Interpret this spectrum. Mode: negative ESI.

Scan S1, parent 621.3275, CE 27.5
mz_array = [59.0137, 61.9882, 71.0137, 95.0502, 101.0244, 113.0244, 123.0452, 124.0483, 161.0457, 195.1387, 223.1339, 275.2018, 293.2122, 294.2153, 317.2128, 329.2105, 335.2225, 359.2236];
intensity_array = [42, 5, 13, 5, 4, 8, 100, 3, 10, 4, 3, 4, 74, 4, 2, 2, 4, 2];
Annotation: Tentatively Cerberin, COC1C(O)C(C)OC(OC2CCC3(C)C(CCC4C3CCC3(C)C(C5=CC(=O)OC5)CCC43O)C2)C1OC(C)=O or a related isomer (C32H48O9, [M+HCOO]-).
Chance of each structure for C32H48O9 [M+HCOO]-: Cerberin, COC1C(O)C(C)OC(OC2CCC3(C)C(CCC4C3CCC3(C)C(C5=CC(=O)OC5)CCC43O)C2)C1OC(C)=O: 26%; something else: 74%
Peak assignments: 161.0457 = C6H9O5-; 123.0452 = C7H7O2-; 113.0244 = C5H5O3-; 101.0244 = C4H5O3-; 95.0502 = C6H7O-; 71.0137 = C3H3O2-; 59.0137 = C2H3O2-

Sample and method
Species named by the depositors: Bletilla striata
Instrument: Q Exactive
Dataset: Reference metabolome of Bletilla striata, several tissues, redundant spectra removed
